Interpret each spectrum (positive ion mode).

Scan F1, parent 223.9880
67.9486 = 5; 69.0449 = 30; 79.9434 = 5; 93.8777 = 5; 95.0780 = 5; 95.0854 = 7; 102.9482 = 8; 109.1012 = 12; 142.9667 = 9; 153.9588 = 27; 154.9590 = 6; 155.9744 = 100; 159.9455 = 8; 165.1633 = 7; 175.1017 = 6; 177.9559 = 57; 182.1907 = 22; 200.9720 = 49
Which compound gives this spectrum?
Reads as inorganic or metal-containing ion. Estimated probability 0.80. RT 5.8 min.

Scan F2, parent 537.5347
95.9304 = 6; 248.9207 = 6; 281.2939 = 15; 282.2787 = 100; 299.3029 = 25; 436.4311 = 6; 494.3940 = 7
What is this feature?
[M+H]+ of C34H68N2O2; a weak lead is N-[2-(hexadecanoylamino)ethyl]hexadecanamide, CCCCCCCCCCCCCCCC(=O)NCCNC(=O)CCCCCCCCCCCCCCC or something close to it. Likely class: Fatty Acyls. This scan alone may not settle the call. Estimated probability 0.62. RT 5.0 min.
Peak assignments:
- 281.2939 C18H37N2+
- 282.2787 C18H36NO+
Chance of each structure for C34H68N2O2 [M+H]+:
- N-[2-(hexadecanoylamino)ethyl]hexadecanamide, CCCCCCCCCCCCCCCC(=O)NCCNC(=O)CCCCCCCCCCCCCCC, p=0.62
- not listed, p=0.38

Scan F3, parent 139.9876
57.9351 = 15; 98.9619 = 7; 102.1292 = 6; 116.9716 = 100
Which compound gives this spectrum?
Reads as inorganic or metal-containing ion. Estimated probability 0.80. RT 4.3 min.

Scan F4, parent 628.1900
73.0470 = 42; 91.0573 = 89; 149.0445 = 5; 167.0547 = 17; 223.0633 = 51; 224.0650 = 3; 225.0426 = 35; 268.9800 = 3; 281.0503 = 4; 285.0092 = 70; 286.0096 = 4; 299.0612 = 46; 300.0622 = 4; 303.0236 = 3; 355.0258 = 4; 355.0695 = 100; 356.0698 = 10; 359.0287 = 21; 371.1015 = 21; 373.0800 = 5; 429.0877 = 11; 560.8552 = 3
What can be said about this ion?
Reads as siloxane background ion. Estimated probability 0.95. RT 2.9 min.

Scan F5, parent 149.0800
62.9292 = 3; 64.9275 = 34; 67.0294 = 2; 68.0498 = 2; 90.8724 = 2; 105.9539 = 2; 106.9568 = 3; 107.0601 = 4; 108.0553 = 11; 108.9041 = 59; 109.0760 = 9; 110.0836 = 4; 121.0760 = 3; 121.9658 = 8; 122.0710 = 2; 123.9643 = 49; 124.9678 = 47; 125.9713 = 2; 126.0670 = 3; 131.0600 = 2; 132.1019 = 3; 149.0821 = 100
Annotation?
No formula scored well. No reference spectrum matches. RT 5.7 min.

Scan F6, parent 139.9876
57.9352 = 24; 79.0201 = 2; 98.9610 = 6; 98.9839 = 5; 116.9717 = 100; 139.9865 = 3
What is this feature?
Reads as inorganic or metal-containing ion. Estimated probability 0.80. RT 2.7 min.

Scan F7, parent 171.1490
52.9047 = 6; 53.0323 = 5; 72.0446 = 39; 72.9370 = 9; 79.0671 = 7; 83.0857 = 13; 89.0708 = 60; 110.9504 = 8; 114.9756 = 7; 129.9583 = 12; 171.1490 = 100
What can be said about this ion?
[M+H]+ of C9H18N2O; best candidate, uncertain: 3-Cyclohexyl-1,1-dimethylurea, CN(C)C(=O)NC1CCCCC1. This scan alone may not settle the call. Estimated probability 0.55. RT 3.0 min.
Peak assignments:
- 72.0446 C3H6NO+ (C6H13N lost)
- 83.0857 C6H11+ (C3H8N2O lost)
- 89.0708 C3H9N2O+ (C6H10 lost)
- 171.1490 precursor
Chance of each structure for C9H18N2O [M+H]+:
- 3-Cyclohexyl-1,1-dimethylurea, CN(C)C(=O)NC1CCCCC1, p=0.55
- not listed, p=0.45

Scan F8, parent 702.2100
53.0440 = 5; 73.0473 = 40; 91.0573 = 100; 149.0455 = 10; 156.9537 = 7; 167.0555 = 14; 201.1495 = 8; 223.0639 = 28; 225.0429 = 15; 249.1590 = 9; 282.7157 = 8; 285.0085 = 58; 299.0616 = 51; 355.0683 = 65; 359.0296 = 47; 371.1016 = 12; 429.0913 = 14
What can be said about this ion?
Reads as siloxane background ion. Estimated probability 0.95. RT 3.0 min.

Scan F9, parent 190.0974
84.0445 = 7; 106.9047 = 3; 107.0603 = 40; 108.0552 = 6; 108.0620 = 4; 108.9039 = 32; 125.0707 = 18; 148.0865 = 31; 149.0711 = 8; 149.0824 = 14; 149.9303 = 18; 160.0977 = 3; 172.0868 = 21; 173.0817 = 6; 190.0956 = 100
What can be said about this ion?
Losses from the precursor: H2O to 172.0868, C2H2O to 148.0865. No formula scored well. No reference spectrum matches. RT 5.8 min.

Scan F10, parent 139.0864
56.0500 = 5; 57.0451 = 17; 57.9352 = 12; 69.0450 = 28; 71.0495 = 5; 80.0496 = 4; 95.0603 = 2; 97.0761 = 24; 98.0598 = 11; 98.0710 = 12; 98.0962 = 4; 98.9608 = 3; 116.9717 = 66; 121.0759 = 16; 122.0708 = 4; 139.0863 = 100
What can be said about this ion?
Likely formula C7H10N2O ([M+H]+, ion C7H11N2O+). Estimated probability 0.73. RT 5.7 min.
Peak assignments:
- 56.0500 C3H6N+ (C4H5NO lost)
- 57.0451 C2H5N2+ (C5H6O lost)
- 69.0450 C3H5N2+ (C4H6O lost)
- 80.0496 C5H6N+ (C2H5NO lost)
- 97.0761 C5H9N2+ (C2H2O lost)
- 98.0598 C5H8NO+ (C2H3N lost)
- 121.0759 C7H9N2+ (H2O lost)
- 139.0863 precursor

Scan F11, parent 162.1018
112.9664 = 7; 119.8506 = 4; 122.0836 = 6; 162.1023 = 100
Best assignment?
Tentative composition C9H12N3+. This scan alone may not settle the call. RT 5.7 min.

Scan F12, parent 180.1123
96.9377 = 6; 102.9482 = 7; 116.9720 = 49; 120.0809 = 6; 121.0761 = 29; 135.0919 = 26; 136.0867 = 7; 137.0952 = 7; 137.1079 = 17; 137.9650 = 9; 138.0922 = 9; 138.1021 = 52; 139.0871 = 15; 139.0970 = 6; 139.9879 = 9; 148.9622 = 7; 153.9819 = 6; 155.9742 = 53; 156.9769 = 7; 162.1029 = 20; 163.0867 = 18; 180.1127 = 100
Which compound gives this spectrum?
Likely formula C9H13N3O ([M+H]+, ion C9H14N3O+). Estimated probability 0.75. RT 5.8 min.
Peak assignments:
- 120.0809 C8H10N+ (CH4N2O lost)
- 121.0761 C7H9N2+ (C2H5NO lost)
- 135.0919 C8H11N2+ (CH3NO lost)
- 136.0867 C7H10N3+ (C2H4O lost)
- 137.1079 C8H13N2+ (HNCO lost)
- 138.0922 C8H12NO+ (CH2N2 lost)
- 138.1021 C7H12N3+ (C2H2O lost)
- 139.0871 C7H11N2O+ (C2H3N lost)
- 162.1029 C9H12N3+ (H2O lost)
- 163.0867 C9H11N2O+ (NH3 lost)
- 180.1127 precursor

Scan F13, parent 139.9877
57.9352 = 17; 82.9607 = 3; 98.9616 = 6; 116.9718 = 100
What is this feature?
Reads as inorganic or metal-containing ion. Estimated probability 0.80. RT 3.3 min.

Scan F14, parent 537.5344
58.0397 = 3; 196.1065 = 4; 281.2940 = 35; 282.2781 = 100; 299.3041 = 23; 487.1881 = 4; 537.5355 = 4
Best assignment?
[M+H]+ of C34H68N2O2; a weak lead is N-[2-(hexadecanoylamino)ethyl]hexadecanamide, CCCCCCCCCCCCCCCC(=O)NCCNC(=O)CCCCCCCCCCCCCCC or something close to it. Likely class: Fatty Acyls. Estimated probability 0.51. RT 5.5 min.
Peak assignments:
- 281.2940 C18H37N2+
- 282.2781 C18H36NO+
- 299.3041 C18H39N2O+
- 537.5355 precursor
Chance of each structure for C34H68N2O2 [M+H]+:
- N-[2-(hexadecanoylamino)ethyl]hexadecanamide, CCCCCCCCCCCCCCCC(=O)NCCNC(=O)CCCCCCCCCCCCCCC, p=0.42
- 2-hexyl-N-[2-(2-hexyldecanoylamino)ethyl]decanamide, CCCCCCCCC(CCCCCC)C(=O)NCCNC(=O)C(CCCCCC)CCCCCCCC, p=0.04
- not listed, p=0.54

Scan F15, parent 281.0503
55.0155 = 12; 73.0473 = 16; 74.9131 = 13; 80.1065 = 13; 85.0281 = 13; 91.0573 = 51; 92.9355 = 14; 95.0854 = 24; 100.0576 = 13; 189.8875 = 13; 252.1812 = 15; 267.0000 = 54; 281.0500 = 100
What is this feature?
Reads as siloxane background ion. This scan alone may not settle the call. Estimated probability 0.93. RT 2.7 min.

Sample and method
Acquired on: Q Exactive
Run type: blank
Method: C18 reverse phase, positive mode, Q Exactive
Data set: ONR Primary - Stool
